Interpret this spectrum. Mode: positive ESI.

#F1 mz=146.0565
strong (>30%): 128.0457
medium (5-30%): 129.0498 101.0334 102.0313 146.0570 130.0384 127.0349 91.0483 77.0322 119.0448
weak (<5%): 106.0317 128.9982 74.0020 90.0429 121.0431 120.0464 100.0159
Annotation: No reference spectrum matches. No confident formula. Neutral losses: H2O to 128.0457, CH3NO to 101.0334. Elutes at 3.4 min.

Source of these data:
Sample origin: Mus musculus
Acquired on: maXis
Material: feces
Strain: C57BL/6NHsd
Study: Letrozole Treated Mice Fecal Metabolome
Accession: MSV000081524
